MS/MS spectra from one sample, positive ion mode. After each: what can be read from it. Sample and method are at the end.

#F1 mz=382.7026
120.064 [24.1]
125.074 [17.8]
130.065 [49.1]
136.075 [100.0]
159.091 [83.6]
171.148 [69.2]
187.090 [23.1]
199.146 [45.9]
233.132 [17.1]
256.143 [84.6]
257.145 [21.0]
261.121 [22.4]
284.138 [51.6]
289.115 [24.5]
Small ions: 159.091 C10H11N2+, 130.065 C9H8N+, 120.064 C4H10NO3+. No confident formula. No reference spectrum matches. Retention time: 3.7 min.

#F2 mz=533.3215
126.022 [100.0] = C2H8NO3S+
199.146 [24.3]
208.062 [34.1] = C10H10NO4+
213.164 [27.2] = C16H21+
253.195 [25.3] = C19H25+
335.235 [40.2]
337.250 [55.5]
355.260 [37.2] = C19H35N2O4+
460.252 [26.4] = C23H40O7S+•
462.266 [47.3] = C26H40NO4S+ (H9NO3 lost)
478.257 [41.6]
479.269 [27.7] = C26H41NO5S+•
480.276 [46.9] = C26H42NO5S+ (2 H2O + NH3 lost)
518.228 [28.3]
Ion formula probably C26H49N2O7S+. Retention time: 3.9 min.
Chance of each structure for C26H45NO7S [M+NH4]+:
  taurohyocholic acid, CC(CCC(=O)NCCS(=O)(=O)O)C1CCC2C3C(O)C(O)C4CC(O)CCC4(C)C3CCC12C 0.11
  CC(CCC(=O)NCCS(=O)(=O)O)C1CCC2C3(O)CCC4CC(O)CCC4(C)C3CC(O)C12C 0.03
  other 0.86

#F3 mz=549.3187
156.032 [100.0] = C3H10NO4S+
199.147 [25.9] = C15H19+
209.131 [22.3]
213.166 [21.3] = C13H25S+
227.144 [29.8] = C16H19O+
229.156 [17.0] = C11H21N2O3+
238.075 [17.9] = C8H16NO5S+
253.194 [17.0] = C19H25+
319.246 [30.3]
337.250 [68.9]
338.252 [30.0]
425.221 [45.3] = C19H37O8S+
492.276 [56.9]
493.280 [41.0] = C24H45O8S+ (C2H4N2 lost)
Ion formula probably C26H49N2O8S+. Class: Steroids and steroid derivatives. Retention time: 4.0 min.
Chance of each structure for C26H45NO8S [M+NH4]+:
  CC(CCC(=O)NCCOS(=O)(=O)O)C1CCC2C3C(O)CC4CC(O)CCC4(C)C3CC(O)C12C 0.20
  CC(CC(O)C(=O)NCCS(=O)(=O)O)C1CC(O)C2C3C(O)CC4CC(O)CCC4(C)C3CCC12C 0.13
  CC(CC(O)C(=O)NCCS(=O)(=O)O)C1CCC2C3C(O)CC4CC(O)CCC4(C)C3CC(O)C12C 0.04
  other 0.63

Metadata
Source given for the study: animalia
Mass spectrometer: maXis
Preparation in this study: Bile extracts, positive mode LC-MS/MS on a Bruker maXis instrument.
Material: gallbladder
Method: positive mode LC-MS/MS, maXis
Project: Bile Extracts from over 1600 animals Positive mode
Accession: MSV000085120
